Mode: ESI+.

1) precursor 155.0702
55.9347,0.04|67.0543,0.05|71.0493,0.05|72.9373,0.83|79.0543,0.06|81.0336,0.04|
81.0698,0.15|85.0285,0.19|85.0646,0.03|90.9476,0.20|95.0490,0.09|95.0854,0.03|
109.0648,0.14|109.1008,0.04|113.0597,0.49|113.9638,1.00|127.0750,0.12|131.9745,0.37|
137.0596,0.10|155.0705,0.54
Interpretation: The ion is C8H11O3+. Some main peaks are unassigned, so the spectrum may be mixed.

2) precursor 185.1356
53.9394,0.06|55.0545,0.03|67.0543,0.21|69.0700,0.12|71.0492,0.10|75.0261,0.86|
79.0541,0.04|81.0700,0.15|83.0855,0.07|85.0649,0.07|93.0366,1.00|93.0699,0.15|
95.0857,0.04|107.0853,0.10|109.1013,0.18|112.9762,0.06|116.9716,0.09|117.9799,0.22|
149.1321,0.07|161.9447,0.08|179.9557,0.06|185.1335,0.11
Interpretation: Small ions: 109.1013 C8H13+, 83.0855 C6H11+, 81.0700 C6H9+, 69.0700 C5H9+, 67.0543 C5H7+.

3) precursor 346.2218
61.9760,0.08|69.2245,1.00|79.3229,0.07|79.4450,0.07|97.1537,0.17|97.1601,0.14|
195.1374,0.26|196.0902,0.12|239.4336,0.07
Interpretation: Best ion formula, uncertain: C17H32NO6+. Some main peaks are unassigned, so the spectrum may be mixed.

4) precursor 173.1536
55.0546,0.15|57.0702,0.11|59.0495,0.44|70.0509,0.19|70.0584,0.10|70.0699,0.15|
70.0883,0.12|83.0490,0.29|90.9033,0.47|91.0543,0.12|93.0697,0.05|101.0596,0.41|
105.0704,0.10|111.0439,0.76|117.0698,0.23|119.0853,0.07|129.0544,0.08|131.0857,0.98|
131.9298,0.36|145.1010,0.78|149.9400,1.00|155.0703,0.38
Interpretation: Ion C10H21O2+, likely [M+H]+ of C10H20O2; structure open. Some main peaks are unassigned, so the spectrum may be mixed.

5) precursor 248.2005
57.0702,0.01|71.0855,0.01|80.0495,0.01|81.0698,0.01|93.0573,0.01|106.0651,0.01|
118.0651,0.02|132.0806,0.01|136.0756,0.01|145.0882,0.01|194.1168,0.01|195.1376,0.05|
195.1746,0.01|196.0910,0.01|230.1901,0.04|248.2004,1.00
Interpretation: Ion C16H26NO+, likely [M+H]+ of C16H25NO; structure open. Confidence 0.96.
Possible structures for C16H25NO [M+H]+ (probability): 1-pyridin-2-ylundecan-1-one, CCCCCCCCCCC(=O)c1ccccn1, p=13%; 1-pyridin-3-ylundecan-3-one, CCCCCCCCC(=O)CCc1cccnc1, p=11%; not listed, p=76%
Assigned peaks: 248.2004 C16H26NO+ precursor; 230.1901 C16H24N+ loss of H2O; 195.1746 C13H23O+ loss of C3H3N; 145.0882 C10H11N+•; 136.0756 C8H10NO+ loss of C8H16; 132.0806 C9H10N+ loss of C7H16O; 118.0651 C8H8N+ loss of C8H18O; 106.0651 C7H8N+ loss of C9H18O; 93.0573 C6H7N+•; 81.0698 C6H9+ loss of C10H17NO; 80.0495 C5H6N+ loss of C11H20O; 71.0855 C5H11+ loss of C11H15NO; 57.0702 C4H9+ loss of C12H17NO

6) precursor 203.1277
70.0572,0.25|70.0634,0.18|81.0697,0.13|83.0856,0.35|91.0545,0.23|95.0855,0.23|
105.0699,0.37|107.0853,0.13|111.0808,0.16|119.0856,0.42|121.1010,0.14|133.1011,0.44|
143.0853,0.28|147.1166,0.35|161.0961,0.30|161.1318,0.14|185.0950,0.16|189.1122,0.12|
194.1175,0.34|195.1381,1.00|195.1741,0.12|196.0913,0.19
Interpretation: Small ions: 111.0808 C7H11O+, 95.0855 C7H11+, 83.0856 C6H11+, 81.0697 C6H9+.

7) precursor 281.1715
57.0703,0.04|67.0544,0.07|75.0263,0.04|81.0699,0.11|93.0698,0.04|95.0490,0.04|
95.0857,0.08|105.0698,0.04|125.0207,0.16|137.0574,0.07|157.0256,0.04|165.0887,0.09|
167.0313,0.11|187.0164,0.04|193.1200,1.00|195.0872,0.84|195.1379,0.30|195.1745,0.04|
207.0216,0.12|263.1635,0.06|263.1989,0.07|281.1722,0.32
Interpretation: Small ions: 95.0857 C7H11+, 81.0699 C6H9+, 67.0544 C5H7+.

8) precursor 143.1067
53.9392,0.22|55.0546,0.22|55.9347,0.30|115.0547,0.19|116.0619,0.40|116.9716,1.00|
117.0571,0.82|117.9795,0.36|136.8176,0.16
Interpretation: Ion C8H15O2+, likely [M+H]+ of C8H14O2; structure open.

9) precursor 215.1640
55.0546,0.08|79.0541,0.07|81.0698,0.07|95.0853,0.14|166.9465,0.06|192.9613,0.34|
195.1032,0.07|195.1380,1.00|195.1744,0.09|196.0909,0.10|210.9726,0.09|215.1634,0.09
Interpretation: Ion C12H23O3+, likely [M+H]+ of C12H22O3; structure open.

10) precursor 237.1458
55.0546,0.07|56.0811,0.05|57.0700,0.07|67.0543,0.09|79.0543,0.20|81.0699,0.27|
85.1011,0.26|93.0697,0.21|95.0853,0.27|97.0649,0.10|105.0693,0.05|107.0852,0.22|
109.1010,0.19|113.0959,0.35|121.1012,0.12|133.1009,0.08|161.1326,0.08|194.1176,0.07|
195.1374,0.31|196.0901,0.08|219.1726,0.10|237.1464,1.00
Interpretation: Best ion formula, uncertain: C12H22NaO3+. The call may need more than this one scan. Confidence 0.77.
Assigned peaks: 237.1464 C12H22NaO3+ precursor; 195.1374 C12H19O2+ loss of H3NaO; 161.1326 C12H17+ loss of H5NaO3; 133.1009 C10H13+ loss of C2H9NaO3; 121.1012 C9H13+ loss of C3H9NaO3; 113.0959 C7H13O+ loss of C5H9NaO2; 109.1010 C8H13+ loss of C4H9NaO3; 107.0852 C8H11+ loss of C4H11NaO3; 105.0693 C8H9+ loss of C4H13NaO3; 97.0649 C6H9O+ loss of C6H13NaO2; 95.0853 C7H11+ loss of C5H11NaO3; 93.0697 C7H9+ loss of C5H13NaO3; 85.1011 C6H13+ loss of C6H9NaO3; 81.0699 C6H9+ loss of C6H13NaO3; 79.0543 C6H7+ loss of C6H15NaO3; 67.0543 C5H7+ loss of C7H15NaO3; 57.0700 C4H9+ loss of C8H13NaO3; 55.0546 C4H7+ loss of C8H15NaO3

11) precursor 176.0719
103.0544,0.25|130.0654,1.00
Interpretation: Precursor loses CH2O2 to 130.0654. Small ions: 130.0654 C9H8N+, 103.0544 C8H7+.

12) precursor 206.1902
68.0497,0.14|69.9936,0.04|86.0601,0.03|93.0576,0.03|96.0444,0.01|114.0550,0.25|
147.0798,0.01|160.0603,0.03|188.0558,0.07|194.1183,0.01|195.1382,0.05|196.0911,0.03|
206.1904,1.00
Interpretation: Small ions: 68.0497 C4H6N+.

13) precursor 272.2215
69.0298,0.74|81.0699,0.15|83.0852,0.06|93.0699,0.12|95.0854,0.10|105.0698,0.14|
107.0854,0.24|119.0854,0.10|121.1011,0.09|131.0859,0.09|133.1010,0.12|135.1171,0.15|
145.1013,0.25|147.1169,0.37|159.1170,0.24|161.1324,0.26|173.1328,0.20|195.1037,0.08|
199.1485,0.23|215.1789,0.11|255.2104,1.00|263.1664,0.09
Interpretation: Best ion formula, uncertain: C15H30NO3+. Confidence 0.53.
Assigned peaks: 173.1328 C13H17+ loss of C2H13NO3; 161.1324 C12H17+ loss of C3H13NO3; 159.1170 C12H15+ loss of C3H15NO3; 147.1169 C11H15+ loss of C4H15NO3; 145.1013 C11H13+ loss of C4H17NO3; 135.1171 C10H15+ loss of C5H15NO3; 133.1010 C10H13+ loss of C5H17NO3; 131.0859 C10H11+ loss of C5H19NO3; 121.1011 C9H13+ loss of C6H17NO3; 119.0854 C9H11+ loss of C6H19NO3; 107.0854 C8H11+ loss of C7H19NO3; 105.0698 C8H9+ loss of C7H21NO3; 95.0854 C7H11+ loss of C8H19NO3; 93.0699 C7H9+ loss of C8H21NO3; 83.0852 C6H11+ loss of C9H19NO3; 81.0699 C6H9+ loss of C9H21NO3

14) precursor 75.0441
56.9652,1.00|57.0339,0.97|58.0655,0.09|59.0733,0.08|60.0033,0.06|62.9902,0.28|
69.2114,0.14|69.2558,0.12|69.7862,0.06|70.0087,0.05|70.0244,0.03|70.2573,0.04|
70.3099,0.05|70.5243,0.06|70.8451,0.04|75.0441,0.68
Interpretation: Best ion formula, uncertain: C3H7O2+. The call may need more than this one scan.

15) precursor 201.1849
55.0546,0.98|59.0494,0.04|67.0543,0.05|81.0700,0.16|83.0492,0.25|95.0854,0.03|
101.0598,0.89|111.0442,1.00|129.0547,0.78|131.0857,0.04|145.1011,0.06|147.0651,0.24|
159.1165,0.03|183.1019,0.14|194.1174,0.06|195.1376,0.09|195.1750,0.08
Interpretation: Ion C12H25O2+, likely [M+H]+ of C12H24O2; structure open. Confidence 0.93.
Possible structures for C12H24O2 [M+H]+ (probability): Dodecanoic acid, CCCCCCCCCCCC(=O)O, p=19%; not listed, p=81%
Assigned peaks: 101.0598 C5H9O2+ loss of C7H16; 83.0492 C5H7O+ loss of C7H18O; 81.0700 C6H9+ loss of C6H16O2; 67.0543 C5H7+ loss of C7H18O2; 55.0546 C4H7+ loss of C8H18O2

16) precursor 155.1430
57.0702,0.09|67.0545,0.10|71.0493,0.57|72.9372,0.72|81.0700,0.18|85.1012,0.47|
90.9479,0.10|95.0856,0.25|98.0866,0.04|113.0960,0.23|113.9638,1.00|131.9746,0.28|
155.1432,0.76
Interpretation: Ion C10H19O+, likely [M+H]+ of C10H18O; structure open.

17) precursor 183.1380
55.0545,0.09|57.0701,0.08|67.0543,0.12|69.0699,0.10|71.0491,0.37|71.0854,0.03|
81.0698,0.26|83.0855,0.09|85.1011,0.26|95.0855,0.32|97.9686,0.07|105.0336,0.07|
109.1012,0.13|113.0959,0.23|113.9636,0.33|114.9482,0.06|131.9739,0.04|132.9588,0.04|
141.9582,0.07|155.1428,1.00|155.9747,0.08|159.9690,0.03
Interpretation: [M+H-H2O]+ of C11H20O3; a weak lead is 4-heptanoyl butyric acid, CCCCCCC(=O)CCCC(=O)O or something close to it. Confidence 0.50.
Possible structures for C11H20O3 [M+H-H2O]+ (probability): 4-heptanoyl butyric acid, CCCCCCC(=O)CCCC(=O)O, p=41%; not listed, p=59%
Assigned peaks: 155.1428 C10H19O+ loss of CO; 113.0959 C7H13O+ loss of C4H6O; 109.1012 C8H13+ loss of C3H6O2; 95.0855 C7H11+ loss of C4H8O2; 85.1011 C6H13+ loss of C5H6O2; 83.0855 C6H11+ loss of C5H8O2; 81.0698 C6H9+ loss of C5H10O2; 71.0491 C4H7O+ loss of C7H12O; 69.0699 C5H9+ loss of C6H10O2; 67.0543 C5H7+ loss of C6H12O2; 57.0701 C4H9+ loss of C7H10O2; 55.0545 C4H7+ loss of C7H12O2

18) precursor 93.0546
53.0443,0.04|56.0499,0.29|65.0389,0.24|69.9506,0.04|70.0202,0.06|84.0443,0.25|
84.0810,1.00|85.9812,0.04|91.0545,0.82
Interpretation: Small ions: 56.0499 C3H6N+.

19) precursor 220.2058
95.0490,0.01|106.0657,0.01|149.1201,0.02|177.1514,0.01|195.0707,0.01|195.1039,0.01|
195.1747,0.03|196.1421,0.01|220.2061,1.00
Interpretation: Best ion formula, uncertain: C15H26N+.

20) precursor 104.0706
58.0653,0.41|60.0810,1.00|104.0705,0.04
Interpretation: Ion C4H10NO2+, likely [M+H]+ of C4H9NO2; structure open. Confidence 0.74.
Assigned peaks: 104.0705 C4H10NO2+ precursor; 60.0810 C3H10N+ loss of CO2; 58.0653 C3H8N+ loss of CH2O2

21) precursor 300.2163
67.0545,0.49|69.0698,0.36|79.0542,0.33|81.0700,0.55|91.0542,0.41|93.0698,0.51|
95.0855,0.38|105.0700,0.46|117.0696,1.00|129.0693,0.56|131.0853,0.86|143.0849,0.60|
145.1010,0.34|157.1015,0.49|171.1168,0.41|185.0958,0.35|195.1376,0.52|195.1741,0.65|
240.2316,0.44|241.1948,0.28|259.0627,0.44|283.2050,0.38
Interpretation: Tentative formulas, best first: C16H30NO4+ (87% of fragment height). Under C16H30NO4+: fragments: 195.1741 C13H23O+, 195.1376 C12H19O2+, 171.1168 C13H15+, 157.1015 C12H13+, 145.1010 C11H13+, 143.0849 C11H11+, 131.0853 C10H11+, 129.0693 C10H9+, 117.0696 C9H9+, 105.0700 C8H9+, 95.0855 C7H11+, 93.0698 C7H9+, 91.0542 C7H7+, 81.0700 C6H9+, 79.0542 C6H7+, 69.0698 C5H9+, 67.0545 C5H7+.

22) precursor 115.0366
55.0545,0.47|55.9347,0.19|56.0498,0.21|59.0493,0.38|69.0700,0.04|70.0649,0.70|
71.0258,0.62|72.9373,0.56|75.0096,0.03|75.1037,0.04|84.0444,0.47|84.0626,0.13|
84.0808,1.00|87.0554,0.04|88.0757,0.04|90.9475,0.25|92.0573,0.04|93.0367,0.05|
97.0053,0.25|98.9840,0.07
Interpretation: Small ions: 59.0493 C3H7O+.
